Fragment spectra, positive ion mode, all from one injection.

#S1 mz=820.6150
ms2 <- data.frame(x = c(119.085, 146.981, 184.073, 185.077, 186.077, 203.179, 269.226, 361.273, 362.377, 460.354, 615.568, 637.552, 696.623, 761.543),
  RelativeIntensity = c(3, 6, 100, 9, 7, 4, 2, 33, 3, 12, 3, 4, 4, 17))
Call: C48H87NO7P+; most likely C48H86NO7P as [M+H]+. No structure assigned. Likely class: Glycerophospholipids. (p = 0.86). Elutes at 62.5 min.
Peaks:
- 184.073: C5H15NO4P+
- 361.273: C23H37O3+
- 460.354: C25H51NO4P+
- 761.543: C45H78O7P+

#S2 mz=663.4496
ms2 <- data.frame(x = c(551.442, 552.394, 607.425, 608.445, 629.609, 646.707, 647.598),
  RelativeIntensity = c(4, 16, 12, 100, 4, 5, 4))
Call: The ion is C42H64O4P+. A better scan would help confirm this. Much of the strong signal is not assigned to this ion. Elutes at 62.6 min.

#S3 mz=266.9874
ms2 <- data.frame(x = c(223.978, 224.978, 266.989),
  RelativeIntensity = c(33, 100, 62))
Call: Reads as inorganic or metal-containing ion. (p = 0.80). Elutes at 62.7 min.

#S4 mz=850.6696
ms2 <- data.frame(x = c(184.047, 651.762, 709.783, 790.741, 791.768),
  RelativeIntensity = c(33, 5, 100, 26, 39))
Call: Tentative composition C48H93NNaO9+. Another ion of the same compound would help confirm this. Elutes at 62.7 min.

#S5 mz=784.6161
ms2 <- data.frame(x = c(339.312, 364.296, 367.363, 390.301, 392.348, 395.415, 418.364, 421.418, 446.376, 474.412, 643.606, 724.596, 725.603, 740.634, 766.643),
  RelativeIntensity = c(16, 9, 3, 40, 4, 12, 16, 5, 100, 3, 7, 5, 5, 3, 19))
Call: A weak lead: PE O-40:3, C45H86NO7P, [M+H]+. A better scan would help confirm this. (p = 0.69). Elutes at 63.2 min.
Peaks:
- 364.296: C19H43NO3P+
- 446.376: C25H53NO3P+
- 724.596: C43H83NO5P+

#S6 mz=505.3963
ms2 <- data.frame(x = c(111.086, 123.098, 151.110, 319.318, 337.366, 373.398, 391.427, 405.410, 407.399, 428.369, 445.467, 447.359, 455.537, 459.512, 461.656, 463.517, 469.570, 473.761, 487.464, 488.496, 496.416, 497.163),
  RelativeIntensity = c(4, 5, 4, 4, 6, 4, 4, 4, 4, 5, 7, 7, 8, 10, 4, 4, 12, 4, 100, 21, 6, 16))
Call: Tentative composition C30H53N2O4+. A better scan would help confirm this. Elutes at 63.3 min.

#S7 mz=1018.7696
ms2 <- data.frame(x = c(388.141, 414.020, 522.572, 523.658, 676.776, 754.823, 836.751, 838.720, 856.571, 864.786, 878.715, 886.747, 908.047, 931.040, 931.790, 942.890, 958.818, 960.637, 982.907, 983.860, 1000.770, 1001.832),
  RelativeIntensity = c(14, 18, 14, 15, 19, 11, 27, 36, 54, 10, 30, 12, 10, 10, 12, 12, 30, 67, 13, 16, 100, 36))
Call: Tentative composition C56H108NO14+. Elutes at 63.7 min.

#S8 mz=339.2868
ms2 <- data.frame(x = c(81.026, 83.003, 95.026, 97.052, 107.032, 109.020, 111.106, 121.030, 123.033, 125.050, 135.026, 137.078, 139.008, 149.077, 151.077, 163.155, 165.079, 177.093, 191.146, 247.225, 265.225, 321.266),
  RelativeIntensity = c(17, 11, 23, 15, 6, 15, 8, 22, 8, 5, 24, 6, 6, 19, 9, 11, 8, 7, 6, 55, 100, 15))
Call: The ion is C21H39O3+. A better scan would help confirm this. Much of the strong signal is not assigned to this ion. Elutes at 63.8 min.

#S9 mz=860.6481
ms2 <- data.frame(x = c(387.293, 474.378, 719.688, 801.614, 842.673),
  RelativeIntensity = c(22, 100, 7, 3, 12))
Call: The ion is C51H91NO7P+. A better scan would help confirm this. Elutes at 63.8 min.

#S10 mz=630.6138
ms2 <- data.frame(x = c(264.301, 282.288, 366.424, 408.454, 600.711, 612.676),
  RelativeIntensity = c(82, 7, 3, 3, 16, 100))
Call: The ion is C42H80NO2+. A better scan would help confirm this. Much of the strong signal is not assigned to this ion. Elutes at 63.9 min.

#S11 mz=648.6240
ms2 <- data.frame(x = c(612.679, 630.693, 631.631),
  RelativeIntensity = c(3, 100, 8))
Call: Tentative composition C42H82NO3+. A better scan would help confirm this. Much of the strong signal is not assigned to this ion. Elutes at 63.9 min.

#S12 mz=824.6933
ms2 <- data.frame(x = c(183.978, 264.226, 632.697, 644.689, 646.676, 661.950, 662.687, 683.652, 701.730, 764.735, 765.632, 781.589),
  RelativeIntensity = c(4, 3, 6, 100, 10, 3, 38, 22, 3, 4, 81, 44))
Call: Tentative composition C49H94NO8+. A better scan would help confirm this. Elutes at 64.0 min.

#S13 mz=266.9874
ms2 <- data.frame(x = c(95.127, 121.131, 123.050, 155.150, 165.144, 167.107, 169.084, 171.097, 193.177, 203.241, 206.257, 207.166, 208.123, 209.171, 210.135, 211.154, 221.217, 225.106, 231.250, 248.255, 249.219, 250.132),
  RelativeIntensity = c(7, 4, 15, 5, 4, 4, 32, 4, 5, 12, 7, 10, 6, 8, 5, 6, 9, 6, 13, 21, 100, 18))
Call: Reads as inorganic or metal-containing ion. A better scan would help confirm this. (p = 0.78). Elutes at 64.2 min.

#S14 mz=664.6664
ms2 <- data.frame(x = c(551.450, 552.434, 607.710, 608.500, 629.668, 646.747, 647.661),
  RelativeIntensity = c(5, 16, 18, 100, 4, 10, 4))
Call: Reads as inorganic or metal-containing ion. (p = 0.80). Elutes at 64.3 min.

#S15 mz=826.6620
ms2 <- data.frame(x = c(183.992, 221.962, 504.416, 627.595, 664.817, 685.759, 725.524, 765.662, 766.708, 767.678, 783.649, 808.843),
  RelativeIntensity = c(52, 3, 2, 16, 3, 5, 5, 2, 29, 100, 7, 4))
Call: Tentative composition C48H93NO7P+. Another ion of the same compound would help confirm this. Elutes at 64.5 min.

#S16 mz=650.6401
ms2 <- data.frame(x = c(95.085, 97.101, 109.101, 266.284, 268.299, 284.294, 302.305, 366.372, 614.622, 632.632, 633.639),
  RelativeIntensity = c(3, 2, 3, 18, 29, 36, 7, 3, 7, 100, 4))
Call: A weak lead: Cer 42:1;O2, C42H83NO3, [M+H]+. (p = 0.67). Elutes at 64.5 min.
Peaks:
- 266.284: C18H36N+
- 268.299: C18H38N+
- 284.294: C18H38NO+
- 302.305: C18H40NO2+
- 614.622: C42H80NO+
- 632.632: C42H82NO2+

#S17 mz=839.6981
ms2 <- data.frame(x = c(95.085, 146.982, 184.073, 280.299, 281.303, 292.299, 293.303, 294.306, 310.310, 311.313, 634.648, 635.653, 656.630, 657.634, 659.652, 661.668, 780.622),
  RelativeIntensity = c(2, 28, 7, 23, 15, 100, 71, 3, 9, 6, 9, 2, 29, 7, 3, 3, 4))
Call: A weak lead: SM 42:0;O2, C47H97N2O6P, [M+Na]+. (p = 0.58). Elutes at 64.6 min.
Peaks:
- 146.982: C2H5NaO4P+
- 280.299: C19H38N+
- 292.299: C20H38N+
- 310.310: C20H40NO+
- 634.648: C42H84NO2+

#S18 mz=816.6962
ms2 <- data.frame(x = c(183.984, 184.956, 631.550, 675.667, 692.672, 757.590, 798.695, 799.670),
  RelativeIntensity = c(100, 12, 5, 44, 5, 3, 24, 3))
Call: Tentative composition C47H96N2O6P+. The selected precursor is its M+1 isotope peak. Elutes at 64.9 min.

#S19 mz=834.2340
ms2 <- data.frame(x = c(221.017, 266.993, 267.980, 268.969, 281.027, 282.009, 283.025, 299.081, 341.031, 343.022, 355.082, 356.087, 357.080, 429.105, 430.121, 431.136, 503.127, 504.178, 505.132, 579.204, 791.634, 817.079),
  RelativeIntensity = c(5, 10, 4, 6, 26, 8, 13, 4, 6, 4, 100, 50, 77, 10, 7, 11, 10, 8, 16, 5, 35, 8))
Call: Reads as siloxane background ion. A better scan would help confirm this. (p = 0.93). Elutes at 65.3 min.

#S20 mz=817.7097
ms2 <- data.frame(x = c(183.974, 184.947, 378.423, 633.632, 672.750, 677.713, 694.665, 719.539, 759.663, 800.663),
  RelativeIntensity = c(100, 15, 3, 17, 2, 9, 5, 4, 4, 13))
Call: Tentative composition C47H98N2O6P+. Another ion of the same compound would help confirm this. Elutes at 65.5 min.

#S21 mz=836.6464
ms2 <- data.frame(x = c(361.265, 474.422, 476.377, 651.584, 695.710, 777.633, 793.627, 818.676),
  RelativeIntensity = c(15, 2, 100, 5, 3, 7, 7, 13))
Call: The ion is C49H91NO7P+. Likely class: Glycerophospholipids. A better scan would help confirm this. (p = 0.96). Elutes at 65.7 min.

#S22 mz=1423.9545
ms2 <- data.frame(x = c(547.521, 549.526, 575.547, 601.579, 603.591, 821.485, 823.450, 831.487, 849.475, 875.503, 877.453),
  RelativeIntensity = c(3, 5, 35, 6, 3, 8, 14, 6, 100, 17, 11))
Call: Tentative composition C77H142NaO17P2+. A better scan would help confirm this. Much of the strong signal is not assigned to this ion. Elutes at 65.9 min.

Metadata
Source: Homo sapiens
Acquired on: LTQ Orbitrap Velos
This injection: treatment: MERS-CoV delta35 mutant infection; method: lipidomics, positive mode; material: Calu-3 2B4 cells; time: 0 hours
Project: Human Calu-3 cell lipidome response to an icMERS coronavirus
